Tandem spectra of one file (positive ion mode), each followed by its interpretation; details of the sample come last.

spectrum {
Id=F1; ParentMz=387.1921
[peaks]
83.0487: 2166 [C5H7O+]
83.0849: 1106 [C6H11+]
86.9759: 829
105.0695: 8755 [C8H9+]
107.0866: 2004 [C8H11+]
119.0466: 1267
121.0295: 922 [C7H5O2+]
121.0661: 2489
123.0789: 1129
130.0663: 1405 [C9H8N+]
145.1076: 898
146.1067: 991
160.9906: 876
163.0766: 1060 [C10H11O2+]
175.0141: 7832
189.1131: 1129 [C9H17O4+]
193.0233: 1037
195.1207: 922
225.0456: 853
230.1015: 876
249.0867: 898 [C12H13N2O4+]
275.0702: 1198
277.0366: 853
279.1966: 1152
331.1307: 10000 [C17H19N2O5+ loss of C4H8]
332.1382: 2212 [C17H20N2O5+•]
384.1293: 1729
385.1992: 1290
}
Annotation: Ion C21H27N2O5+, likely [M+H]+ of C21H26N2O5; structure open. (p = 0.83). Elutes at 4.4 min.

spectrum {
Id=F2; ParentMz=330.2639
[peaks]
81.0685: 1230
83.0512: 448
93.0678: 839
95.1039: 437
97.1019: 701 [C7H13+]
99.0792: 483
105.0340: 1069 [C7H5O+]
119.0763: 471
133.1009: 575 [C10H13+]
135.1263: 437
137.0987: 517
149.0597: 10000 [C9H9O2+]
149.1352: 552
150.0587: 1069
157.0107: 552
167.1004: 529
172.1319: 494
179.1081: 437
183.0818: 437
266.2603: 506
273.0853: 563
277.2197: 1816
278.2190: 1058
291.1599: 506
295.2267: 586 [C18H31O3+ loss of H2O + NH3]
311.2522: 471
313.2224: 586
328.1875: 735
}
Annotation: Tentative composition C18H36NO4+. (p = 0.69). Elutes at 4.6 min.

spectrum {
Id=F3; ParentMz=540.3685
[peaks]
93.0704: 828 [C7H9+]
95.0858: 1140 [C7H11+]
120.0807: 9614 [C8H10N+]
121.0833: 898
131.0854: 948 [C10H11+]
145.1023: 1069 [C11H13+]
147.1171: 1110 [C11H15+]
149.0620: 999
159.1192: 908
161.1306: 939
166.0875: 6953 [C9H12NO2+]
167.0914: 757
177.1254: 1090
183.1170: 898 [C14H15+]
199.1465: 1493
201.1664: 1069
211.1448: 918
215.1793: 999 [C16H23+]
239.1830: 928
254.2064: 828
339.2700: 2069 [C24H35O+]
340.1923: 797 [C21H26NO3+]
340.2743: 1807
399.2431: 868
504.3478: 10000 [C33H46NO3+ loss of 2 H2O]
505.3527: 4058
506.3518: 837
522.3546: 1120
}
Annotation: [M+H]+ of C33H49NO5; probably Phenylalanine conjugated chenodeoxycholic acid, CC(CCC(=O)NC(Cc1ccccc1)C(=O)O)C1CCC2C3C(O)CC4CC(O)CCC4(C)C3CCC12C or a near isomer. Likely class: Steroids and steroid derivatives. This scan alone may not settle the call. (p = 0.89). Elutes at 4.8 min.
Chance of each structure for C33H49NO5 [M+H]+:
  Phe-DCA, CC(CCC(=O)NC(Cc1ccccc1)C(=O)O)C1CCC2C3CCC4CC(O)CCC4(C)C3CC(O)C12C, p=30%
  Phenylalanine conjugated chenodeoxycholic acid, CC(CCC(=O)NC(Cc1ccccc1)C(=O)O)C1CCC2C3C(O)CC4CC(O)CCC4(C)C3CCC12C, p=4%
  none of these, p=66%

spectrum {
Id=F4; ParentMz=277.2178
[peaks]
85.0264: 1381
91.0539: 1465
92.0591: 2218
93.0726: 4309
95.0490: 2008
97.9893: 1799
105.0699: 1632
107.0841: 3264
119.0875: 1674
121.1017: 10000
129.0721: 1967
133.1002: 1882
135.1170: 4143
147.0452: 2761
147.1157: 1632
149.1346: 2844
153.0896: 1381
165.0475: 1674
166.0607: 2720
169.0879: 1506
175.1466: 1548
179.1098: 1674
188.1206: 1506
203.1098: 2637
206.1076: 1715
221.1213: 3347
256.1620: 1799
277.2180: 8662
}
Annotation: Tentative composition C18H29O2+. Elutes at 4.9 min.

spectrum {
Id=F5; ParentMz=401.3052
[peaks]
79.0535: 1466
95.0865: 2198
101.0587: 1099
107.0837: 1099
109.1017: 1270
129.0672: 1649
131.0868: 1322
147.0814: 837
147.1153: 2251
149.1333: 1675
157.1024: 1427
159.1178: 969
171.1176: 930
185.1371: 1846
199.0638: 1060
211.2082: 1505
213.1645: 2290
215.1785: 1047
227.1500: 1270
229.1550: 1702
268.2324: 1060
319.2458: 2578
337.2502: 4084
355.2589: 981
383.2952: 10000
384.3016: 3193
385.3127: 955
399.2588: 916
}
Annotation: The ion is C26H41O3+. Elutes at 4.9 min.

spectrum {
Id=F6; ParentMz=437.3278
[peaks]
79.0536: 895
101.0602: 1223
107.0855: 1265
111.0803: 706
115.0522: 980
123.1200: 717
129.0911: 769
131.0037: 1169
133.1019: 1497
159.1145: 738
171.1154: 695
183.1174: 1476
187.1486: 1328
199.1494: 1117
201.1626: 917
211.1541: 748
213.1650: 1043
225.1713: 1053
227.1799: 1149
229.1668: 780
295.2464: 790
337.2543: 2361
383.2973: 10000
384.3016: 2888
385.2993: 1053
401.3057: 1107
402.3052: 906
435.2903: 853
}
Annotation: Tentative composition C26H45O5+. Elutes at 4.9 min.

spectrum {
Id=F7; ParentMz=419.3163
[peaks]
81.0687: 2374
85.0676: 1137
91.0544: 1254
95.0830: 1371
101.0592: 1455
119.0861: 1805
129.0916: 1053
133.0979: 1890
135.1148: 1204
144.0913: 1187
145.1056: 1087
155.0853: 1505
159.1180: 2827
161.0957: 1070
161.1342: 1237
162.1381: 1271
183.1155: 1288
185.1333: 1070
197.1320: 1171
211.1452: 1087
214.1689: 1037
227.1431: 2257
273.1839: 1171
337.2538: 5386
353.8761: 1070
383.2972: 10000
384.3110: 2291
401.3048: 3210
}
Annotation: The ion is C26H43O4+. Elutes at 4.9 min.

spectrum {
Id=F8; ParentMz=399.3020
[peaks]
85.0270: 717
93.0708: 809 [C7H9+]
130.0642: 1433
143.0737: 847
144.0810: 2661 [C10H10N+]
145.0852: 1014
154.0661: 865 [C11H8N+]
156.0804: 651 [C11H10N+]
167.0780: 642
168.0814: 2233 [C12H10N+]
171.1036: 837
180.0801: 1097 [C13H10N+]
182.0972: 1116 [C13H12N+]
183.0964: 595
188.0718: 893 [C11H10NO2+]
200.0744: 939
322.2527: 660 [C23H32N+ loss of C2H7NO2]
326.2151: 614
326.2822: 1917
327.2924: 642
336.2677: 1470 [C24H34N+ loss of CH5NO2]
347.2150: 967
382.2318: 670
382.2748: 10000 [C25H36NO2+ loss of NH3]
383.2241: 605
383.2819: 1508 [C25H37NO2+•]
397.2574: 605
399.2976: 1237 [C25H39N2O2+ precursor]
}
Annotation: Tentative composition C25H39N2O2+. (p = 0.83). Elutes at 5.1 min.

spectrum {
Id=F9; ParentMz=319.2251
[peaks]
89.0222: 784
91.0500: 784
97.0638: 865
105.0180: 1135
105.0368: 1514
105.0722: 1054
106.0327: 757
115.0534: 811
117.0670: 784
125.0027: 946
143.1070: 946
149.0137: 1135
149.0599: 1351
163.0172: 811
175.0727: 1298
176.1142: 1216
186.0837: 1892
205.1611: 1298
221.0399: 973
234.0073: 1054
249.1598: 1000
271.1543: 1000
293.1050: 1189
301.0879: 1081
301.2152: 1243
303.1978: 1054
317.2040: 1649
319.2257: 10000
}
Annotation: The ion is C18H32NaO3+. This ion alone may not settle the call. Some main peaks are unassigned, so the spectrum may be mixed. Elutes at 5.2 min.

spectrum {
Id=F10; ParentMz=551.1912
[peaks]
105.0329: 1689 [C7H5O+]
149.0603: 10000 [C9H9O2+]
150.0626: 611
193.0865: 1658 [C11H13O3+]
194.0880: 224
}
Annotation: Tentative composition C30H31O10+. This scan alone may not settle the call. (p = 0.74). Elutes at 5.4 min.
Chance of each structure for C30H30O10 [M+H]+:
  O=C(OCCOCCOC(=O)c1ccccc1C(=O)OCCOCCOC(=O)c1ccccc1)c1ccccc1 (in silico), p=12%
  none of these, p=88%

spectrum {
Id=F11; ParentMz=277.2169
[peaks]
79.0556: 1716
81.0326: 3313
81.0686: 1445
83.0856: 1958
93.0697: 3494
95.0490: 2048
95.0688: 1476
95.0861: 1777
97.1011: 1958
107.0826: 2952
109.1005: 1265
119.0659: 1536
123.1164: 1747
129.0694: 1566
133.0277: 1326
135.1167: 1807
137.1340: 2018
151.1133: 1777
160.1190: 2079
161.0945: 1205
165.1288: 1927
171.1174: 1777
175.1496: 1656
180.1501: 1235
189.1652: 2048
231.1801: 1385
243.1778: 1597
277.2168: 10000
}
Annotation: The ion is C18H29O2+. Elutes at 5.5 min.

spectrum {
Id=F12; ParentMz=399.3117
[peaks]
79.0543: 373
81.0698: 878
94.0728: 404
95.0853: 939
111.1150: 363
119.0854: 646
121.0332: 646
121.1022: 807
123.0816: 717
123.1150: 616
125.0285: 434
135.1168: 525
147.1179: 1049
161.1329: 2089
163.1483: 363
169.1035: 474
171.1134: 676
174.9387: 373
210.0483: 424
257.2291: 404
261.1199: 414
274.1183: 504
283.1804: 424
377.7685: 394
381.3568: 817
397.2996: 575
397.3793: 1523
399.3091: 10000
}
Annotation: By mass alone: 171.1134 C8H15N2O2+, 163.1483 C12H19+, 161.1329 C12H17+, 147.1179 C11H15+, 135.1168 C10H15+, 119.0854 C9H11+, 95.0853 C7H11+, 81.0698 C6H9+, 79.0543 C6H7+. Elutes at 6.5 min.

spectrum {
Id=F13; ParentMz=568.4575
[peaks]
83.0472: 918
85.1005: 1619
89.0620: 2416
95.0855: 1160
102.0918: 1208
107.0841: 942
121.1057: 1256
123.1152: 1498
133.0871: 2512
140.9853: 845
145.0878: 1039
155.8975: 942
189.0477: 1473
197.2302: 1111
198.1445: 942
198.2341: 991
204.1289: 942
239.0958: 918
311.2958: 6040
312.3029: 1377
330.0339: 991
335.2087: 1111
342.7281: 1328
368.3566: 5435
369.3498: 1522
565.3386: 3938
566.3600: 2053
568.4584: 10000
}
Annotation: By mass alone: 102.0918 C5H12NO+, 95.0855 C7H11+. Elutes at 6.6 min.

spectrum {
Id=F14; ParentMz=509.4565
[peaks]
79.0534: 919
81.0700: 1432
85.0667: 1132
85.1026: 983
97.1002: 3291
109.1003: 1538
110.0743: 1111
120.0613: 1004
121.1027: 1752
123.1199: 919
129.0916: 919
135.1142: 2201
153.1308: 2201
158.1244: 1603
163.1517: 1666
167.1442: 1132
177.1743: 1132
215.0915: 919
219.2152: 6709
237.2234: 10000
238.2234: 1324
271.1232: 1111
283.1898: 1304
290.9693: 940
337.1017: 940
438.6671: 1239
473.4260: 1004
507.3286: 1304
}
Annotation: Tentative composition C32H61O4+. Some main peaks are unassigned, so the spectrum may be mixed. Elutes at 6.6 min.

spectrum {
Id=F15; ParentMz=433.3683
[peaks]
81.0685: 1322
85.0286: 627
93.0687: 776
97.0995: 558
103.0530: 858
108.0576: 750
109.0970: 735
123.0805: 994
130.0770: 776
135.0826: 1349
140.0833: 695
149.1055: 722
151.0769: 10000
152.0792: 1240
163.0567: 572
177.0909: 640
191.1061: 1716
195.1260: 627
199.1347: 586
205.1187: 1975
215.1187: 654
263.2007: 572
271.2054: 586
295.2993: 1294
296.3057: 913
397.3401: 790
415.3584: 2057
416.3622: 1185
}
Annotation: Tentative composition C28H49O3+. Some main peaks are unassigned, so the spectrum may be mixed. Elutes at 6.7 min.

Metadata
Source: Homo sapiens
Mass spectrometer: maXis
Run details: treatment: antibiotic use: <1 week; cesarean delivery: No; material: stool; extract: 90% ethanol; clinical group: rotavirus vaccine non-responder
Data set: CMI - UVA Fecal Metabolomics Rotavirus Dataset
